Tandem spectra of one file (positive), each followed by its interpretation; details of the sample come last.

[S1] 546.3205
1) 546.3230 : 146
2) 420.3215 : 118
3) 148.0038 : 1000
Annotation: Best ion formula, uncertain: C29H49NNaO5S+. Estimated probability 0.78. Observed at 7.6 min.

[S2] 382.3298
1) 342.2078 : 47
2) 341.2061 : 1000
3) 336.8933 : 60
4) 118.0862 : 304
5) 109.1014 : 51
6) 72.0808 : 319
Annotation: Best ion formula, uncertain: C23H44NO3+. A better scan would help confirm this. Some main peaks are unassigned, so the spectrum may be mixed. Observed at 7.6 min.

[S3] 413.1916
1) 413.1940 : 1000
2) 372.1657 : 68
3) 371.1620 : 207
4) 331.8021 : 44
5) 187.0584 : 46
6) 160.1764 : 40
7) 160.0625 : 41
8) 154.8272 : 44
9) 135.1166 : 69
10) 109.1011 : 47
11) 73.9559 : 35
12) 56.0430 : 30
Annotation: Small ions: 135.1166 C10H15+, 109.1011 C8H13+. No confident formula. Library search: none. Observed at 7.6 min.

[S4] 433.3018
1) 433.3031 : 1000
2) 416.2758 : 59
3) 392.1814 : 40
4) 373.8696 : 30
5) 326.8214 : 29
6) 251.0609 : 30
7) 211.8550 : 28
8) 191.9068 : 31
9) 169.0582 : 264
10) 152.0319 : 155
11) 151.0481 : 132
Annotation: Mass differences fit NH3 to 416.2758. Probably FA 18:1 amide of glutamine, C23H42N2O4, as [M+Na]+. Estimated probability 0.72. Observed at 7.7 min.

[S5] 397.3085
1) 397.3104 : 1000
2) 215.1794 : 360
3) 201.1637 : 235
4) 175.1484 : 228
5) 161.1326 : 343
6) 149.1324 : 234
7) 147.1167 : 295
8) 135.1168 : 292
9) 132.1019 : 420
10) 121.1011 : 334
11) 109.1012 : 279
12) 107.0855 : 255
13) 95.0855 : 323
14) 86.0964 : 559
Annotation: Small ions: 161.1326 C12H17+, 147.1167 C11H15+, 135.1168 C10H15+, 132.1019 C6H14NO2+, 121.1011 C9H13+, 109.1012 C8H13+, 95.0855 C7H11+, 86.0964 C5H12N+. Possible markers: 86.0964 (leucine or isoleucine immonium). No confident formula. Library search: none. Observed at 7.8 min.

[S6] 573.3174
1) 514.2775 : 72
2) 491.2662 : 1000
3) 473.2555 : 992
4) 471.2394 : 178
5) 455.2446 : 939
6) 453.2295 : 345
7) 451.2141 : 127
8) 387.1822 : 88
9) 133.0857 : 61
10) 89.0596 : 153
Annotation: Small ions: 133.0857 C6H13O3+, 89.0596 C4H9O2+. Possible markers: 89.0596 (polyethylene glycol unit). No confident formula. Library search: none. Observed at 7.9 min.

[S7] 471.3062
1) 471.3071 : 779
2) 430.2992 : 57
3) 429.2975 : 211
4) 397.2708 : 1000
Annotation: Mass differences fit C2H2O to 429.2975. Best ion formula, uncertain: C27H44NaO5+. Estimated probability 0.50. Observed at 7.9 min.

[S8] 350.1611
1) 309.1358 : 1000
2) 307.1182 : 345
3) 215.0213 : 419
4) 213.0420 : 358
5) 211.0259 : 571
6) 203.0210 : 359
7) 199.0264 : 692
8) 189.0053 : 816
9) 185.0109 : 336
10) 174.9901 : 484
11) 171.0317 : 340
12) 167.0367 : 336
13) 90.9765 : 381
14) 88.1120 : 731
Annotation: Small ions: 88.1120 C5H14N+. No confident formula. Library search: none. Observed at 8.0 min.

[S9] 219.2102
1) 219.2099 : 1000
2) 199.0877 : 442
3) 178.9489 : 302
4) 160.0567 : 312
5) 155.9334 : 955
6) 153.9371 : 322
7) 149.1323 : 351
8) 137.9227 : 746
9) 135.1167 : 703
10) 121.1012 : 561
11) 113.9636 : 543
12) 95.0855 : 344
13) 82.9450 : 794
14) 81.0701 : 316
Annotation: The ion is C16H27+. A better scan would help confirm this. Some main peaks are unassigned, so the spectrum may be mixed. Observed at 8.1 min.

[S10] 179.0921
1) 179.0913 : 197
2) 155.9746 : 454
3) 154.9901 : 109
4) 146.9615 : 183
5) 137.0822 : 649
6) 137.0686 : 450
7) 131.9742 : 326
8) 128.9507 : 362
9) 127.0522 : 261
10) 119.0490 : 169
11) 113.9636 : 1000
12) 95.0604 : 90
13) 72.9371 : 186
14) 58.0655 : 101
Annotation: Mass differences fit C2H2O to 137.0822. Best ion formula, uncertain: C8H11N4O+. A better scan would help confirm this. Some main peaks are unassigned, so the spectrum may be mixed. Observed at 8.2 min.

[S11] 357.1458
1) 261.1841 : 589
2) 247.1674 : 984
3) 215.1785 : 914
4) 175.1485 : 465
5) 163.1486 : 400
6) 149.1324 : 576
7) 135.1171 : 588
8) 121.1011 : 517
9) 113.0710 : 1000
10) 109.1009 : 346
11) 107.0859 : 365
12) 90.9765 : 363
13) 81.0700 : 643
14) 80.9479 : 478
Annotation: Small ions: 163.1486 C12H19+, 149.1324 C11H17+, 135.1171 C10H15+, 121.1011 C9H13+, 113.0710 C5H9N2O+, 109.1009 C8H13+, 107.0859 C8H11+, 81.0700 C6H9+. No confident formula. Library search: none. Observed at 8.3 min.

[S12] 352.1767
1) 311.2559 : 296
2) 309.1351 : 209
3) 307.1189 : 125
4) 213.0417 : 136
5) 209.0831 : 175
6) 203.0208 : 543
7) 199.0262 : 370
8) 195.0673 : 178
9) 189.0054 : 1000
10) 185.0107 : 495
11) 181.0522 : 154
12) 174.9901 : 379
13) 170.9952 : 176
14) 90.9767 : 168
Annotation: Reads as metal adduct ion. Estimated probability 0.76. Observed at 8.4 min.

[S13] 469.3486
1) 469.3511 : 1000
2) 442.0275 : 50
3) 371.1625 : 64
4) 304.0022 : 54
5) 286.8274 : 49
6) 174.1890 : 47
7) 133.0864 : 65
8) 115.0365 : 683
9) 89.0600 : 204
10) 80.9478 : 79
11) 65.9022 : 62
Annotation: Small ions: 133.0864 C6H13O3+, 89.0600 C4H9O2+. Possible markers: 89.0600 (polyethylene glycol unit). No confident formula. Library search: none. Observed at 8.4 min.

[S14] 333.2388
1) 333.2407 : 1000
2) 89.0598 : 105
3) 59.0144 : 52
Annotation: Tentatively the lipid FA 18:2;O methyl ester (C19H34O3, [M+Na]+). This ion alone may not settle the call. Estimated probability 0.63. Observed at 8.4 min.

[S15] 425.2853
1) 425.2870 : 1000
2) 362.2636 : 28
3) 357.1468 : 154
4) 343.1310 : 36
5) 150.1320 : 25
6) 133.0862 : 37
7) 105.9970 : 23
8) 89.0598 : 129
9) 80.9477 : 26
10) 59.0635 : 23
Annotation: Best ion formula, uncertain: C22H42NaO6+. Observed at 8.5 min.

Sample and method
Sample origin: Panthera tigris
Mass spectrometer: Q Exactive
Preparation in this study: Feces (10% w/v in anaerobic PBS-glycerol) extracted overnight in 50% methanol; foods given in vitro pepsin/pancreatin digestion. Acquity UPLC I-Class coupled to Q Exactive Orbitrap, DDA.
Study design: Fecal samples from 101 individuals of 25 zoo mammal species were profiled by untargeted LC-MS/MS, together with digested food samples and blanks. The study asks whether differences in gut microbiome composition between host species translate into differences in metabolome, and how host phylogeny, diet and gut morphology relate to it.
Sample metadata: material: feces; extract: 50% methanol; method: LC-MS/MS, Q Exactive, DDA
Dataset: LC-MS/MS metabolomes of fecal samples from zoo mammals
